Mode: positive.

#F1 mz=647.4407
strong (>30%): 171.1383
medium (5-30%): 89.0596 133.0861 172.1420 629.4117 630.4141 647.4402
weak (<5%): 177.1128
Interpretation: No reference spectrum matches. Candidate ion formulas, none certain: C40H59N2O5+, score 0.62; C35H59N4O7+, score 0.09. By mass alone: 171.1383 C10H19O2+, 89.0596 C4H9O2+. Elutes at 5.1 min.

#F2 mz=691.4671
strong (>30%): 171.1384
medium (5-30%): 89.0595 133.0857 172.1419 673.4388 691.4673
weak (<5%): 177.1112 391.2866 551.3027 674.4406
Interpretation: [M+NH4]+ of C32H64O14; best candidate, uncertain: CCCCCCCC(=O)OCCOCCOCCOCCOCCOCCOCCOCCOCCOCCOCCOCCO. The selected precursor is its M+1 isotope peak. Elutes at 5.1 min.

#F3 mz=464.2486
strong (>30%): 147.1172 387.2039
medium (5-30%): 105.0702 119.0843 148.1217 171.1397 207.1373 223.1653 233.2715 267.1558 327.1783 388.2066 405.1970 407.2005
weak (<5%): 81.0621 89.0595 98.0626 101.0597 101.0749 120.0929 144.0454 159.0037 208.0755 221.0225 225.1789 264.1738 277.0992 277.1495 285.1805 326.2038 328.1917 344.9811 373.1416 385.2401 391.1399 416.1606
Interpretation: Ion formula C21H38NO10+; adduct and structure open. This scan alone may not settle the call. Elutes at 5.0 min.

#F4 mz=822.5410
strong (>30%): 171.1379 [C10H19O2+ from *CCOC(=O)CCCCCCC] 822.5428 [C38H80NO17+ precursor]
medium (5-30%): 89.0592 [C4H9O2+ from *CCOCCO] 133.0866 172.1411 805.5165 [C38H77O17+]
weak (<5%): 177.1116 391.2851 429.2422 [C29H33O3+]
Interpretation: Likely CCCCCCCC(=O)OCCOCCOCCOCCOCCOCCOCCOCCOCCOCCOCCOCCOCCOCCOCCO (C38H76O17, [M+NH4]+). Elutes at 5.2 min.
Possible structures for C38H76O17 [M+NH4]+ (probability): CCCCCCCC(=O)OCCOCCOCCOCCOCCOCCOCCOCCOCCOCCOCCOCCOCCOCCOCCO (0.73); CCCCC(CC)C(=O)OCCOCCOCCOCCOCCOCCOCCOCCOCCOCCOCCOCCOCCOCCOCCO (0.04); none of these (0.23)

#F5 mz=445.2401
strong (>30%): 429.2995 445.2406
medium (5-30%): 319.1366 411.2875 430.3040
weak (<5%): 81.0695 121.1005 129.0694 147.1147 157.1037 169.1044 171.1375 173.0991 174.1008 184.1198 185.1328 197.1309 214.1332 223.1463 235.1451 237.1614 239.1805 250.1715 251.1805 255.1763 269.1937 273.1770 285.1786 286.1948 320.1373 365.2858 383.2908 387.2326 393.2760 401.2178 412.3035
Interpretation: Best ion formula, uncertain: C20H38NaO9+. This scan alone may not settle the call. Elutes at 5.0 min.

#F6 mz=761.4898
strong (>30%): 171.1378 [C10H19O2+]
medium (5-30%): 89.0597 [C4H9O2+] 133.0859 172.1422 177.1134 761.4885 [C36H73O16+ precursor]
weak (<5%): 221.1411 265.1635 303.2153
Interpretation: [M+H]+ of C36H72O16; best candidate, uncertain: CCCCCCCC(=O)OCCOCCOCCOCCOCCOCCOCCOCCOCCOCCOCCOCCOCCOCCO. Elutes at 5.1 min.
Possible structures for C36H72O16 [M+H]+ (probability): CCCCCCCC(=O)OCCOCCOCCOCCOCCOCCOCCOCCOCCOCCOCCOCCOCCOCCO (0.70); CCCCC(CC)C(=O)OCCOCCOCCOCCOCCOCCOCCOCCOCCOCCOCCOCCOCCOCCO (0.06); none of these (0.24)

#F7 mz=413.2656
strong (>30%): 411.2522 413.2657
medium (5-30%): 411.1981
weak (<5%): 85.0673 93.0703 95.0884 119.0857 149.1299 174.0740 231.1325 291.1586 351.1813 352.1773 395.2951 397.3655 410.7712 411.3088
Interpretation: Ion formula C24H38NaO4+; adduct and structure open. Elutes at 5.2 min.

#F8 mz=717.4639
strong (>30%): 171.1381 [C10H19O2+ from *CCOC(=O)CCCCCCC]
medium (5-30%): 89.0597 [C4H9O2+ from *CCOCCO] 133.0859 172.1412 177.1125 717.4638 [C34H69O15+ precursor]
weak (<5%): 221.1384 303.2156 [C16H31O5+ from *CCOCCOCCOCCOC(=O)CCCCCCC]
Interpretation: Likely CCCCCCCC(=O)OCCOCCOCCOCCOCCOCCOCCOCCOCCOCCOCCOCCOCCO (C34H68O15, [M+H]+). Elutes at 5.1 min.
Possible structures for C34H68O15 [M+H]+ (probability): CCCCCCCC(=O)OCCOCCOCCOCCOCCOCCOCCOCCOCCOCCOCCOCCOCCO (0.75); none of these (0.25)

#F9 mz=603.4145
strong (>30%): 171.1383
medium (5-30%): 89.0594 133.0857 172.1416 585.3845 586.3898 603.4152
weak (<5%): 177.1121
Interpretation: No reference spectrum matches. Candidate ion formulas, none certain: C38H55N2O4+, score 0.60. By mass alone: 171.1383 C10H19O2+, 89.0594 C4H9O2+. Elutes at 5.1 min.

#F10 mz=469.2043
strong (>30%): 469.2068 [C21H34NaO10+ precursor]
medium (5-30%): 119.0835 147.1168 [C11H15+] 148.1211 409.1839 [C19H30NaO8+] 467.2213
weak (<5%): 79.0570 87.0446 [C4H7O2+] 87.0798 [C5H11O+] 89.0599 [C4H9O2+] 91.0546 [C7H7+] 95.0484 [C6H7O+] 105.0672 107.0831 149.0991 171.1373 [C10H19O2+] 174.0478 182.1569 202.0185 205.1533 209.1591 225.1487 [C13H21O3+] 241.1809 269.2113 [C16H29O3+] 290.1503 303.1951 [C19H27O3+] 313.0706 349.1604 [C17H26NaO6+] 350.1625 383.7904 395.2431 408.2031 410.1948 [C21H30O8+•] 452.4231 454.7623 465.1644
Interpretation: Best ion formula, uncertain: C21H34NaO10+. Elutes at 4.9 min.

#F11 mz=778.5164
strong (>30%): 171.1381 [C10H19O2+ from *CCOC(=O)CCCCCCC] 778.5172 [C36H76NO16+ precursor]
medium (5-30%): 89.0593 [C4H9O2+ from *CCOCCO] 133.0859 172.1414 761.4871 [C36H73O16+]
weak (<5%): 177.1113 303.2173 355.2659 373.2723 391.2836 [C24H39O4+] 762.4919
Interpretation: Likely CCCCCCCC(=O)OCCOCCOCCOCCOCCOCCOCCOCCOCCOCCOCCOCCOCCOCCO (C36H72O16, [M+NH4]+). Elutes at 5.1 min.
Possible structures for C36H72O16 [M+NH4]+ (probability): CCCCCCCC(=O)OCCOCCOCCOCCOCCOCCOCCOCCOCCOCCOCCOCCOCCOCCO (0.72); CCCCC(CC)C(=O)OCCOCCOCCOCCOCCOCCOCCOCCOCCOCCOCCOCCOCCOCCO (0.04); none of these (0.24)

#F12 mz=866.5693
strong (>30%): 171.1382 [C10H19O2+ from *CCOC(=O)CCCCCCC] 866.5677 [C40H84NO18+ precursor]
medium (5-30%): 89.0594 [C4H9O2+ from *CCOCCO] 133.0860 172.1424
weak (<5%): 177.1148 215.1658 373.2793 835.4913 849.5397 [C40H81O18+]
Interpretation: Likely CCCCCCCC(=O)OCCOCCOCCOCCOCCOCCOCCOCCOCCOCCOCCOCCOCCOCCOCCOCCO (C40H80O18, [M+NH4]+). Likely class: Fatty Acyls. Elutes at 5.2 min.
Possible structures for C40H80O18 [M+NH4]+ (probability): CCCCCCCC(=O)OCCOCCOCCOCCOCCOCCOCCOCCOCCOCCOCCOCCOCCOCCOCCOCCO (0.71); none of these (0.29)

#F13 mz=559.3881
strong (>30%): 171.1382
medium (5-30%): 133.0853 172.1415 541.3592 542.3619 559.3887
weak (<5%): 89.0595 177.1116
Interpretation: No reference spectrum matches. Candidate ion formulas, none certain: C28H55N4O5S+, score 0.11. By mass alone: 171.1382 C10H19O2+. Elutes at 5.1 min.

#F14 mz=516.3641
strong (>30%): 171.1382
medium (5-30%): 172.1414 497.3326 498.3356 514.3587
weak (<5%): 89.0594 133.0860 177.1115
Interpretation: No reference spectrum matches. Candidate ion formulas, none certain: C26H50N3O7+, score 0.31. By mass alone: 171.1382 C10H19O2+. Elutes at 5.0 min.

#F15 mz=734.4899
strong (>30%): 171.1378 [C10H19O2+ from *CCOC(=O)CCCCCCC] 734.4905 [C34H72NO15+ precursor]
medium (5-30%): 89.0599 [C4H9O2+ from *CCOCCO] 133.0861 172.1410 717.4624 [C34H69O15+]
weak (<5%): 177.1124 718.4695
Interpretation: Likely CCCCCCCC(=O)OCCOCCOCCOCCOCCOCCOCCOCCOCCOCCOCCOCCOCCO (C34H68O15, [M+NH4]+). Likely class: Fatty Acyls. Elutes at 5.1 min.
Possible structures for C34H68O15 [M+NH4]+ (probability): CCCCCCCC(=O)OCCOCCOCCOCCOCCOCCOCCOCCOCCOCCOCCOCCOCCO (0.74); CCCCC(CC)C(=O)OCCOCCOCCOCCOCCOCCOCCOCCOCCOCCOCCOCCOCCO (0.04); none of these (0.22)

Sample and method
Source: Homo sapiens
MS platform: maXis
Study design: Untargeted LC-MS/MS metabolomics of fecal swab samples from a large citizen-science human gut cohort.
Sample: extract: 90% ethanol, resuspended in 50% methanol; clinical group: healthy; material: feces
Project: AmericanGut3K dataset
